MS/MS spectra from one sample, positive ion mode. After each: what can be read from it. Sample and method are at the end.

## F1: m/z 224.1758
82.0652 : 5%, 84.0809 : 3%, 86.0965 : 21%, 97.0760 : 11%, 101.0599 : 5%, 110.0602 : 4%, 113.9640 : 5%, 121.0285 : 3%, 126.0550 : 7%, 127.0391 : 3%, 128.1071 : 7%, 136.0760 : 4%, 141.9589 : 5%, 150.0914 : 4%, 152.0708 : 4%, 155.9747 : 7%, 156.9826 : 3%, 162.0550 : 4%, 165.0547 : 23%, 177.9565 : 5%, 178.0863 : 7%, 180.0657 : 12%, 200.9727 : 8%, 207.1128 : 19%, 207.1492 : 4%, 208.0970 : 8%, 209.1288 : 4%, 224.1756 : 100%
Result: Precursor loses NH3 to 207.1492. Fragments with one fitting formula: 150.0914 C9H12NO+, 128.1071 C7H14NO+, 97.0760 C5H9N2+, 86.0965 C5H12N+, 82.0652 C5H8N+. Often a marker: 86.0965 (leucine or isoleucine immonium); isomers are possible. Formula: undetermined. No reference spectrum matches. Retention 0.6 min.

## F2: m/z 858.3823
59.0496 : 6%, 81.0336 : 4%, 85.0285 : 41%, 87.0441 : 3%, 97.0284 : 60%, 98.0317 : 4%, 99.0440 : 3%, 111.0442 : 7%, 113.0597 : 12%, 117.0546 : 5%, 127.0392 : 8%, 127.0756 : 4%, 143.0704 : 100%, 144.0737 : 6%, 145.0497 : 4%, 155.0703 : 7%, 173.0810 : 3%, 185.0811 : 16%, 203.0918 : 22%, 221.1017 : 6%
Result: Fragments: 143.0704 C7H11O3+, 97.0284 C5H5O2+. Tentative composition C33H64NO24+. Confidence 0.58. Retention 0.6 min.

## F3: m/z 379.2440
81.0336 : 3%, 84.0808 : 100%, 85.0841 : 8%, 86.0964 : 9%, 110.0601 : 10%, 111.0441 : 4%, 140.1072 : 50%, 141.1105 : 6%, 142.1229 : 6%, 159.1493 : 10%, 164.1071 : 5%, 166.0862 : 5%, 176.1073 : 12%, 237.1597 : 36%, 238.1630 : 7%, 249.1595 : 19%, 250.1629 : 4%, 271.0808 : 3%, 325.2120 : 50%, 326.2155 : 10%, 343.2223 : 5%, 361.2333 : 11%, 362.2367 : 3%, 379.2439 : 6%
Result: Precursor loses H2O to 361.2333, 3 H2O to 325.2120. Ranked ion formulas (unconfirmed): C17H35N2O7+ (score 0.51, explains 74%). The first would be C17H34N2O7 as [M+H]+. Assuming C17H35N2O7+: main product ions: 325.2120 C17H29N2O4+, 84.0808 C5H10N+. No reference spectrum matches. Retention 0.6 min.

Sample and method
Organism or sample type: Homo sapiens
Instrument: Q Exactive
Study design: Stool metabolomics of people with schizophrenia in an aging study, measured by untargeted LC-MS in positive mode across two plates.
Clinical group: schizophrenia
Method: positive mode, Q Exactive
Material: stool
Title: Schizophrenia and aging study
